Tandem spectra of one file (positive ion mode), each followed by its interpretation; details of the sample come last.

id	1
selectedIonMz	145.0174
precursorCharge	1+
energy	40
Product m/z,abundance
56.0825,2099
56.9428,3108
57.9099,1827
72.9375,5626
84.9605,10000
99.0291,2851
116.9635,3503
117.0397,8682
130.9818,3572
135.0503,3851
Likely inorganic or metal-containing ion. Estimated probability 0.80. The spectrum may be mixed. tR 1.1 min.

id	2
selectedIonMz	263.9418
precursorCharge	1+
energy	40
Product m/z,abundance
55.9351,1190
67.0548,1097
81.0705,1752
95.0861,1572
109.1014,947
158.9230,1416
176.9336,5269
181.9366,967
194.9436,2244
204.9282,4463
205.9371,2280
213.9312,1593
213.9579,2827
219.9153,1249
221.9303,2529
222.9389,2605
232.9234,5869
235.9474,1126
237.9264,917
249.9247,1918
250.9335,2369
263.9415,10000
Likely inorganic or metal-containing ion. Estimated probability 0.80. The spectrum may be mixed. tR 1.1 min.

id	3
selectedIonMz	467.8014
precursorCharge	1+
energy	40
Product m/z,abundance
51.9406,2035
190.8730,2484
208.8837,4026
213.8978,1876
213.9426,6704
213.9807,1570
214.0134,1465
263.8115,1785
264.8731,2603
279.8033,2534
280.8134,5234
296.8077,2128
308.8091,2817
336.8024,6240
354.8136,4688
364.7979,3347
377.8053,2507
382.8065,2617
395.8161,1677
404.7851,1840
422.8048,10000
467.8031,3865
Likely inorganic or metal-containing ion. Estimated probability 0.80. tR 1.1 min.

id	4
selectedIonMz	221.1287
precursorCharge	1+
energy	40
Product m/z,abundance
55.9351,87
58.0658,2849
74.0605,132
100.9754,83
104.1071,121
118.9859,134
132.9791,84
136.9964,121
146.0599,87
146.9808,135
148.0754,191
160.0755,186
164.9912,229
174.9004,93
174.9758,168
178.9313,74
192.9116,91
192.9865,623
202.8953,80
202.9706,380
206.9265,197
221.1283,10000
C12H17N2O2+; most likely C12H16N2O2 as [M+H]+. No structure assigned. This scan alone may not settle the call. Estimated probability 0.76. tR 1.1 min.
Possible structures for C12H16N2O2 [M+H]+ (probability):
- O=c1cccc2n1CC1CC2CN(CO)C1 37%
- C[N+]1([O-])CC2CC(C1)c1cccc(=O)n1C2 3%
- not listed 60%
Annotated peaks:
- 221.1283 = C12H17N2O2+ (precursor)
- 160.0755 = C10H10NO+ (C2H7NO lost)
- 148.0754 = C9H10NO+ (C3H7NO lost)
- 74.0605 = C3H8NO+ (C9H9NO lost)
- 58.0658 = C3H8N+ (C9H9NO2 lost)

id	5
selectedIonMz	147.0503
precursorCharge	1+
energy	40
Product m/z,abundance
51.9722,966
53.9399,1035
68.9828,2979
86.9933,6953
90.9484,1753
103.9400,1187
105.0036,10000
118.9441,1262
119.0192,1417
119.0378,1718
Reads as magnesium adduct ion (MgC4H11O4+). Estimated probability 0.79. The spectrum may be mixed. tR 1.1 min.

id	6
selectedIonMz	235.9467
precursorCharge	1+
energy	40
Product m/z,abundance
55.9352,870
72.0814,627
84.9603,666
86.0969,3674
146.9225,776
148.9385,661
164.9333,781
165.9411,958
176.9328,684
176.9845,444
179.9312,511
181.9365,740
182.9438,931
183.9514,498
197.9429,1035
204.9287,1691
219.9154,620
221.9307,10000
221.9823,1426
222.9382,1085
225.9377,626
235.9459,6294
Likely inorganic or metal-containing ion. Estimated probability 0.80. tR 1.1 min.

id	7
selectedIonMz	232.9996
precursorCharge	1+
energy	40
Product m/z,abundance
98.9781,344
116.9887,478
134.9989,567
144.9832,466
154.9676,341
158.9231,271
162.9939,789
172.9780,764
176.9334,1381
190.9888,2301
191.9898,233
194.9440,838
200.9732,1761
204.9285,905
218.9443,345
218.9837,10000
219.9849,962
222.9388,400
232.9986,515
Likely inorganic or metal-containing ion. Estimated probability 0.80. The spectrum may be mixed. tR 1.1 min.

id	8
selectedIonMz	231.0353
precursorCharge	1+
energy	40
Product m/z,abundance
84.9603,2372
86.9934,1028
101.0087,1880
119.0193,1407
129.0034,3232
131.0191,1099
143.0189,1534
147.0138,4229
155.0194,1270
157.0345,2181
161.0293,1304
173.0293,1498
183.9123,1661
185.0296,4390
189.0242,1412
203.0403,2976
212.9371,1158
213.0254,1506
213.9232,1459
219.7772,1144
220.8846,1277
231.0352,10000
Mass differences fit H2O to 213.0254, CO to 203.0403, CH2O2 to 185.0296, C2H2O3 to 157.0345. No formula scored well. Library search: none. tR 1.1 min.

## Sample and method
Organism: Triticum aestivum
Mass spectrometer: Thermo Q Exactive HF-X Orbitrap
Strain: Zhoumai 22
Method: positive polarity, C18
Material: grain
Extract: 80% methanol
Sample metadata: sample source: wheat grains; chromatography: Reversed phase; Thermo Hypersil GOLD C18 (100 x 2.1mm, 1.9um)
Data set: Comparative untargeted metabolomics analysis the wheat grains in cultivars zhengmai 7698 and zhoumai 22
